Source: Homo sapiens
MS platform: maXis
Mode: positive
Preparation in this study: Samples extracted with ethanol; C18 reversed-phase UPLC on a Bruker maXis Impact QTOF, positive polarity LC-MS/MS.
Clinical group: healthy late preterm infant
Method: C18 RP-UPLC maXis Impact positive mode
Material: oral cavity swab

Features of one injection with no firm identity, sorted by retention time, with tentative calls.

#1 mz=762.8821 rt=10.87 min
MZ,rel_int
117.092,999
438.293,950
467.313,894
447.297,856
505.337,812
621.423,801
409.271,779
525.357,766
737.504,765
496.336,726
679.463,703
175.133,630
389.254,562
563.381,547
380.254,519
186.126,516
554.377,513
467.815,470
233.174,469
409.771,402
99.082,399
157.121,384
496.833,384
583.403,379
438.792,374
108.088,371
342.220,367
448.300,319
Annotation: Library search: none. No formula scored well. Low-mass fragments fit 99.082 C6H11O+.

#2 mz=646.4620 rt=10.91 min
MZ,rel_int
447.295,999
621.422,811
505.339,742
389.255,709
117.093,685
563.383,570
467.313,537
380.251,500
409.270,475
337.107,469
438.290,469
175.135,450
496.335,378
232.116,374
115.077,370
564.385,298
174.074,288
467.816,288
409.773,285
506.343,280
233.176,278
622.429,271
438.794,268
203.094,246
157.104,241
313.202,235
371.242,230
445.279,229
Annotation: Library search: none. No formula scored well. Low-mass fragments fit 117.093 C6H13O2+, 115.077 C6H11O2+.

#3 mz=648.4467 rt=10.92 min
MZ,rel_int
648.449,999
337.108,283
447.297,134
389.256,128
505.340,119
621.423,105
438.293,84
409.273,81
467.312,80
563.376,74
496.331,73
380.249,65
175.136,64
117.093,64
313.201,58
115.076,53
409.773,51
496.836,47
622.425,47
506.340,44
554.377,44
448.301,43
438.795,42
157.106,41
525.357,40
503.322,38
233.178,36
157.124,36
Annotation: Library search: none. No formula scored well. Low-mass fragments fit 117.093 C6H13O2+.

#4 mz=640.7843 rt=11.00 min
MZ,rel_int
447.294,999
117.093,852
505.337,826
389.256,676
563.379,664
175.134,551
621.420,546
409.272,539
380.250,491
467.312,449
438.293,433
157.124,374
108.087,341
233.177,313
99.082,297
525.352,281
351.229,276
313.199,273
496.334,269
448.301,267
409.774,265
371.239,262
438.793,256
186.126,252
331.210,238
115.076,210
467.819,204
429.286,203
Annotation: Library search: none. No formula scored well. Low-mass fragments fit 157.124 C9H17O2+, 117.093 C6H13O2+.

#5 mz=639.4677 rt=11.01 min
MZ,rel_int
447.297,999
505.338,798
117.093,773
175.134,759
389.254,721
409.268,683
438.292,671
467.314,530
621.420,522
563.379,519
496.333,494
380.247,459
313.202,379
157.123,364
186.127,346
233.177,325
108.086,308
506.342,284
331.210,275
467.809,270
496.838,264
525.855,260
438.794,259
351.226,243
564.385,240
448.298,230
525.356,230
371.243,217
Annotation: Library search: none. No formula scored well. Low-mass fragments fit 117.093 C6H13O2+.

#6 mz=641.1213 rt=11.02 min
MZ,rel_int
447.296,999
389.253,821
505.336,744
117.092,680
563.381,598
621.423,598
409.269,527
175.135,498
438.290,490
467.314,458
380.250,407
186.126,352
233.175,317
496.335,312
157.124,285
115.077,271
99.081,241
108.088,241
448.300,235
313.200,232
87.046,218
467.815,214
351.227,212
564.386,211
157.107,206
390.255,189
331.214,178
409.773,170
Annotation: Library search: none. No formula scored well. Low-mass fragments fit 117.092 C6H13O2+, 115.077 C6H11O2+, 87.046 C4H7O2+.

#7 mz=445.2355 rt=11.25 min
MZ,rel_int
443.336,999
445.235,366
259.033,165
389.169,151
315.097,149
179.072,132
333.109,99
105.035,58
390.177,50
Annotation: Ion formula probably C20H39NaO7P+. This scan alone may not settle the call.

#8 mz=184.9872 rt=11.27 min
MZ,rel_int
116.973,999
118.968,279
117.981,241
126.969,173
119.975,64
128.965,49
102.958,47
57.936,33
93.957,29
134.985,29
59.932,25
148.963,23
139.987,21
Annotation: Reads as inorganic or metal-containing ion. (p = 0.80)

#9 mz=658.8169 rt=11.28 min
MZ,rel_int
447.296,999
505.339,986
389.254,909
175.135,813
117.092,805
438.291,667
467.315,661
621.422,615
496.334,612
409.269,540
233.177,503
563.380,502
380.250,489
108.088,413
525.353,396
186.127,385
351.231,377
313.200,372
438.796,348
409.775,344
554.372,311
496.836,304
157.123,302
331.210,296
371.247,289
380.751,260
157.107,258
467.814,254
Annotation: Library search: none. No formula scored well.

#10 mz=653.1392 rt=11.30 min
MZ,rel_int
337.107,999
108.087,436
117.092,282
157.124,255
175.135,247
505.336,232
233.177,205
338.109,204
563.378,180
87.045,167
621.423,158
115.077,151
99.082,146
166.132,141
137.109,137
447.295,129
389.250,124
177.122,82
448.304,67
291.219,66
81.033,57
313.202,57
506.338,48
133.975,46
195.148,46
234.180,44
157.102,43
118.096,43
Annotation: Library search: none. No formula scored well. Low-mass fragments fit 137.109 C8H13N2+, 115.077 C6H11O2+, 99.082 C6H11O+, 87.045 C4H7O2+.

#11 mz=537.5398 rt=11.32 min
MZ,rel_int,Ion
282.281,999,C18H36NO+
283.284,208,
299.308,203,C18H39N2O+
281.298,149,C18H37N2+
426.801,60,
300.312,57,
381.803,56,
336.804,47,
318.796,30,
471.799,29,
489.810,28,
537.539,26,C34H69N2O2+ (precursor)
408.788,23,
363.793,22,
354.813,21,
Annotation: Tentatively N-[2-(hexadecanoylamino)ethyl]hexadecanamide, CCCCCCCCCCCCCCCC(=O)NCCNC(=O)CCCCCCCCCCCCCCC or a related isomer (C34H68N2O2, [M+H]+). Likely class: Fatty Acyls. (p = 0.66).
Structure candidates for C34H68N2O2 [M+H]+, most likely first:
- N-[2-(hexadecanoylamino)ethyl]hexadecanamide, CCCCCCCCCCCCCCCC(=O)NCCNC(=O)CCCCCCCCCCCCCCC: 66%
- none of these: 34%

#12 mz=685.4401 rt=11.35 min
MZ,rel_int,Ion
685.439,999,C42H63NaO4P+ (precursor)
290.157,45,
117.093,40,
232.118,39,
203.094,37,
389.254,34,
667.794,32,
261.136,31,
445.281,29,
115.078,28,
667.457,27,
455.258,27,
447.295,26,C25H45NaO3P+
563.376,24,
503.321,24,
621.421,23,
233.114,23,
438.290,21,
262.136,20,
174.075,20,
467.315,19,
233.177,19,
552.337,19,
496.274,19,
505.338,19,C28H51NaO4P+
609.398,18,
183.079,17,
249.064,17,C11H15NaO3P+
Annotation: Composition C42H63NaO4P+; not identified further. Another ion of the same compound would help confirm this. (p = 0.93)

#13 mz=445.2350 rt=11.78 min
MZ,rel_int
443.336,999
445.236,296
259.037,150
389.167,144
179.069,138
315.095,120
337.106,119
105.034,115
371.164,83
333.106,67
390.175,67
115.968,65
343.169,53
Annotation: Ion formula probably C20H39NaO7P+.

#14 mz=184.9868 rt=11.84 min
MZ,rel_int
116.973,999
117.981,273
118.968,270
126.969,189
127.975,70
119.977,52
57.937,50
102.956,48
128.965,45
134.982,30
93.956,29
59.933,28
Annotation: Reads as inorganic or metal-containing ion. (p = 0.80)

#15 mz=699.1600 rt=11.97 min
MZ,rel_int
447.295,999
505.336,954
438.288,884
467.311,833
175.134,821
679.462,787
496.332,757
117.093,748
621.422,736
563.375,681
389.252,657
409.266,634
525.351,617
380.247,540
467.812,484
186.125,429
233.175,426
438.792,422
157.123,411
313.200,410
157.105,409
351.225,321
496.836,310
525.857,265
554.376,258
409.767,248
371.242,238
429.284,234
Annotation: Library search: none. No formula scored well. Low-mass fragments fit 117.093 C6H13O2+.
